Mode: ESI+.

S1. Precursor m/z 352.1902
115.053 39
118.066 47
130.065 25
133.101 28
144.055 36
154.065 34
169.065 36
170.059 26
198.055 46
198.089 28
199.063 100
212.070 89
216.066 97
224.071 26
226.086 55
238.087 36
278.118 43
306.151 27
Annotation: Tentative composition C22H26NO3+. tR 13.1 min.
Annotated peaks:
- m/z 115.053 C9H7+
- m/z 130.065 C9H8N+
- m/z 133.101 C10H13+
- m/z 154.065 C11H8N+
- m/z 169.065 C12H9O+
- m/z 170.059 C11H8NO+
- m/z 198.055 C12H8NO2+
- m/z 199.063 C12H9NO2+•
- m/z 212.070 C13H10NO2+
- m/z 216.066 C12H10NO3+
- m/z 224.071 C14H10NO2+
- m/z 226.086 C14H12NO2+
- m/z 278.118 C18H16NO2+

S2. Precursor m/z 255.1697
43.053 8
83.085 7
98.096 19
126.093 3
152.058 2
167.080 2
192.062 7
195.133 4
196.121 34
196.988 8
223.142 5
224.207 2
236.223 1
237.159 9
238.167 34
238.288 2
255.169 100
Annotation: C13H23N2O3+; most likely C13H22N2O3 as [M+H]+. No structure assigned. tR 13.1 min.
Annotated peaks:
- m/z 83.085 C6H11+
- m/z 98.096 C6H12N+
- m/z 196.121 C10H16N2O2+•
- m/z 237.159 C13H21N2O2+
- m/z 238.167 C13H22N2O2+•
- m/z 255.169 precursor

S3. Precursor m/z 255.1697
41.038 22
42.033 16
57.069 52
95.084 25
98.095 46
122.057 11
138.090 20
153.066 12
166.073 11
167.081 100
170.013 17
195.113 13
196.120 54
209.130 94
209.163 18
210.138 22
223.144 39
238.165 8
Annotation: Tentative composition C13H23N2O3+. tR 13.1 min.
Annotated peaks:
- m/z 41.038 C3H5+
- m/z 42.033 C2H4N+
- m/z 57.069 C4H9+
- m/z 138.090 C8H12NO+
- m/z 153.066 C7H9N2O2+
- m/z 166.073 C8H10N2O2+•
- m/z 167.081 C8H11N2O2+
- m/z 195.113 C10H15N2O2+
- m/z 196.120 C10H16N2O2+•
- m/z 209.163 C12H21N2O+
- m/z 223.144 C12H19N2O2+

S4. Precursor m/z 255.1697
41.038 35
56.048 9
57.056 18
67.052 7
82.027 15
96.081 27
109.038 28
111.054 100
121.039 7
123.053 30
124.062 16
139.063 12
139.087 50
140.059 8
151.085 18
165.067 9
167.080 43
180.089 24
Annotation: Tentative composition C13H23N2O3+. tR 13.1 min.
Annotated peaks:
- m/z 41.038 C3H5+
- m/z 96.081 C6H10N+
- m/z 111.054 C5H7N2O+
- m/z 121.039 C6H5N2O+
- m/z 124.062 C6H8N2O+•
- m/z 139.063 C7H9NO2+•
- m/z 139.087 C7H11N2O+
- m/z 151.085 C8H11N2O+
- m/z 180.089 C9H12N2O2+•

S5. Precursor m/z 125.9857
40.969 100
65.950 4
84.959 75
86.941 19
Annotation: Likely inorganic or metal-containing ion. This scan alone may not settle the call. tR 13.1 min.

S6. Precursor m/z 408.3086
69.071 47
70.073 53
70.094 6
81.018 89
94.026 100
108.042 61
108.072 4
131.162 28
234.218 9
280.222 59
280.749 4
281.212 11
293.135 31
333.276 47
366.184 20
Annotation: Losses from the precursor: C2H5NO2 to 333.276. Formula candidates: C24H42NO4+, score 0.21. tR 13.2 min.

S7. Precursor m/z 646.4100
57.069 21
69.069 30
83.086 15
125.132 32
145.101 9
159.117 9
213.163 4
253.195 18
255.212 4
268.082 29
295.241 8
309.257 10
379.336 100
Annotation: Fragments with one fitting formula: 159.117 C12H15+, 145.101 C11H13+, 125.132 C9H17+, 83.086 C6H11+, 69.069 C5H9+, 57.069 C4H9+. Formula candidates: C40H56NO6+, score 0.26. tR 13.3 min.

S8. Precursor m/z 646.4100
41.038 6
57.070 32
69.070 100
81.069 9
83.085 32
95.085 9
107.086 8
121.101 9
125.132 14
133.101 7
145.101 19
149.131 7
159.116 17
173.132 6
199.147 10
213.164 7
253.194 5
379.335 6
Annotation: Fragments with one fitting formula: 173.132 C13H17+, 159.116 C12H15+, 149.131 C11H17+, 145.101 C11H13+, 133.101 C10H13+, 125.132 C9H17+, 121.101 C9H13+, 107.086 C8H11+, 95.085 C7H11+, 83.085 C6H11+, 81.069 C6H9+, 69.070 C5H9+, 57.070 C4H9+, 41.038 C3H5+. Formula candidates: C40H56NO6+, score 0.22. tR 13.3 min.

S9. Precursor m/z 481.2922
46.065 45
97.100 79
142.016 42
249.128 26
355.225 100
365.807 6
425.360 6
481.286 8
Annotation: C28H42NaO5+; most likely C28H42O5 as [M+Na]+. No structure assigned. This scan alone may not settle the call. tR 13.3 min.
Annotated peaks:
- m/z 97.100 C7H13+
- m/z 249.128 C18H17O+
- m/z 481.286 precursor
Chance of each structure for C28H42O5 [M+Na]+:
- Chaxine B, CC(C)C(C)C=CC(C)C1CCC2C(=CC(=O)OC3(C)CCC(O)CC3=O)C(=O)CCC21C, p=26%
- not listed, p=74%

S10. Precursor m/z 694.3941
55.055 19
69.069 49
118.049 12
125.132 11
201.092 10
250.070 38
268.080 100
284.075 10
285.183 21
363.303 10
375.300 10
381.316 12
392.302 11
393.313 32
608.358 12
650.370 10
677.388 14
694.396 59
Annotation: Fragments with one fitting formula: 125.132 C9H17+, 118.049 C4H8NO3+, 69.069 C5H9+, 55.055 C4H7+. Formula candidates: C35H61NNaO9S+, score 0.11. tR 13.3 min.

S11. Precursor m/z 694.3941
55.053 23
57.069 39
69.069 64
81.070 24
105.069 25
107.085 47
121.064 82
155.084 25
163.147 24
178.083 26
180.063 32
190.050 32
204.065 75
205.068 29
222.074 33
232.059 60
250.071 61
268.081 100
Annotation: Fragments with one fitting formula: 107.085 C8H11+, 105.069 C8H9+, 81.070 C6H9+, 69.069 C5H9+, 57.069 C4H9+, 55.053 C4H7+. tR 13.3 min.

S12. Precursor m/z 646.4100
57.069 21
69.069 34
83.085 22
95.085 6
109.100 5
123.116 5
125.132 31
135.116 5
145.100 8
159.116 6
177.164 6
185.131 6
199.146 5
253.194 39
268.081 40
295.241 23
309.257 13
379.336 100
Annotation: Fragments with one fitting formula: 159.116 C12H15+, 145.100 C11H13+, 125.132 C9H17+, 109.100 C8H13+, 95.085 C7H11+, 83.085 C6H11+, 69.069 C5H9+, 57.069 C4H9+. Formula candidates: C40H56NO6+, score 0.22. tR 13.3 min.

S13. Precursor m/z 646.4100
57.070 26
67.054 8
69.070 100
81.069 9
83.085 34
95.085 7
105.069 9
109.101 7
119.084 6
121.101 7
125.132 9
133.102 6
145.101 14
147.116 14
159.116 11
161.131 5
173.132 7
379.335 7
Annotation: Fragments with one fitting formula: 173.132 C13H17+, 161.131 C12H17+, 159.116 C12H15+, 147.116 C11H15+, 145.101 C11H13+, 133.102 C10H13+, 125.132 C9H17+, 121.101 C9H13+, 119.084 C9H11+, 109.101 C8H13+, 105.069 C8H9+, 95.085 C7H11+, 83.085 C6H11+, 81.069 C6H9+, 69.070 C5H9+, 67.054 C5H7+, 57.070 C4H9+. Formula candidates: C40H56NO6+, score 0.27. tR 13.3 min.

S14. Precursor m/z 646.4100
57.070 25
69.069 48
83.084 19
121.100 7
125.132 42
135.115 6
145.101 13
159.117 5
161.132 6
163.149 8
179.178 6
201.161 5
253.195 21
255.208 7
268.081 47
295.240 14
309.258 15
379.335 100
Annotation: Fragments with one fitting formula: 161.132 C12H17+, 145.101 C11H13+, 125.132 C9H17+, 121.100 C9H13+, 83.084 C6H11+, 69.069 C5H9+, 57.070 C4H9+. Formula candidates: C40H56NO6+, score 0.39. tR 13.3 min.

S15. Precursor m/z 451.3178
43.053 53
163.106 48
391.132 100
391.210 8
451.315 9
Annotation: Composition C28H44NaO3+; not identified further. This ion alone may not settle the call. Some main peaks are unassigned, so the spectrum may be mixed. tR 13.3 min.

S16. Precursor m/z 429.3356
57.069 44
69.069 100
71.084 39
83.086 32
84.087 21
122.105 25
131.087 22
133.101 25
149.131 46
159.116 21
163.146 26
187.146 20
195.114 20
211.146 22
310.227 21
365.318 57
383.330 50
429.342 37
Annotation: Composition C28H45O3+; not identified further. tR 13.3 min.

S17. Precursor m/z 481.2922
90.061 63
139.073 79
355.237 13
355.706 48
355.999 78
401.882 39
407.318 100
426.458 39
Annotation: Tentative composition C28H42NaO5+. This scan alone may not settle the call. Some main peaks are unassigned, so the spectrum may be mixed. tR 13.3 min.

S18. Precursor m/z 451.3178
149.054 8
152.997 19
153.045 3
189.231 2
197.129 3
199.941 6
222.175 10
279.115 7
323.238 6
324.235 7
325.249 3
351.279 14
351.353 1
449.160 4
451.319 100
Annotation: Composition C28H44NaO3+; not identified further. This ion alone may not settle the call. tR 13.4 min.

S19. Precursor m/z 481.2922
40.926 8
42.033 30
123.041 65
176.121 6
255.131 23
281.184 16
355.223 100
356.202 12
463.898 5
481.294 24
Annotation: C28H42NaO5+; most likely C28H42O5 as [M+Na]+. No structure assigned. This scan alone may not settle the call. tR 13.4 min.
Annotated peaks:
- m/z 123.041 C5H8NaO2+
- m/z 355.223 C21H32NaO3+
- m/z 481.294 precursor
Chance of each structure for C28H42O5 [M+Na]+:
- Chaxine B, CC(C)C(C)C=CC(C)C1CCC2C(=CC(=O)OC3(C)CCC(O)CC3=O)C(=O)CCC21C, p=29%
- not listed, p=71%

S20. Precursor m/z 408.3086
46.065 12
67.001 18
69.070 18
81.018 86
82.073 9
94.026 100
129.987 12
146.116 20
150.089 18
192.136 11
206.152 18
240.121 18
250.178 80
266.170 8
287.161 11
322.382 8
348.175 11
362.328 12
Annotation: Fragments with one fitting formula: 69.070 C5H9+, 46.065 C2H8N+. Formula candidates: C24H42NO4+, score 0.25. tR 13.4 min.

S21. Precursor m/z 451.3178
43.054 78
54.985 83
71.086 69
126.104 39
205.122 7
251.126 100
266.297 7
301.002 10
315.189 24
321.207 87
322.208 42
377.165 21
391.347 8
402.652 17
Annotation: Tentative composition C28H44NaO3+. This ion alone may not settle the call. Some main peaks are unassigned, so the spectrum may be mixed. tR 13.4 min.

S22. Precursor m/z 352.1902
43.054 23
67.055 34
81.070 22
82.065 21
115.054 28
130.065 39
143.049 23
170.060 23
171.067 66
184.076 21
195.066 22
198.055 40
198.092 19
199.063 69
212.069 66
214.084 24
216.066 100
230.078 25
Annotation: Tentative composition C22H26NO3+. tR 13.4 min.
Annotated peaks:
- m/z 43.054 C3H7+
- m/z 67.055 C5H7+
- m/z 81.070 C6H9+
- m/z 82.065 C5H8N+
- m/z 115.054 C9H7+
- m/z 130.065 C9H8N+
- m/z 143.049 C10H7O+
- m/z 170.060 C11H8NO+
- m/z 171.067 C11H9NO+•
- m/z 184.076 C12H10NO+
- m/z 198.055 C12H8NO2+
- m/z 199.063 C12H9NO2+•
- m/z 212.069 C13H10NO2+

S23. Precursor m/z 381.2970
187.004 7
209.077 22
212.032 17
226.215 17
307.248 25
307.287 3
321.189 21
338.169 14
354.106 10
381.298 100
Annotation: Composition C21H42NaO4+; not identified further. This ion alone may not settle the call. tR 13.5 min.

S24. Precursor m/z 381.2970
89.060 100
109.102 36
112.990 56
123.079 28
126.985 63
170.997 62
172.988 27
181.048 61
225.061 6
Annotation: Composition C21H42NaO4+; not identified further. This ion alone may not settle the call. tR 13.5 min.

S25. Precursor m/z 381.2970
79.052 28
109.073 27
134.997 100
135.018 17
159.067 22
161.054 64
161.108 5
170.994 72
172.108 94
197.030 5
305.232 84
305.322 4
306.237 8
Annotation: Composition C21H42NaO4+; not identified further. This ion alone may not settle the call. Some main peaks are unassigned, so the spectrum may be mixed. tR 13.5 min.

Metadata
Organism: Aspergillus section Flavi
Mass spectrometer: Agilent Quadrupole Time-of-Flight LC/MS
Preparation in this study: Three-point inoculation on CYA, 7 days at 25 C in the dark; plugs extracted with isopropanol:ethyl acetate (1:3) with 1% formic acid, sonicated, dried, redissolved in methanol; Agilent QTOF LC-MS/MS, positive ESI.
Sample metadata: extract: isopropanol:ethyl acetate (1:3) with 1% formic acid; material: agar culture plugs; medium: Czapek yeast agar (CYA); time: 7 days
Title: Chemodiversity in Aspergillus section Flavi
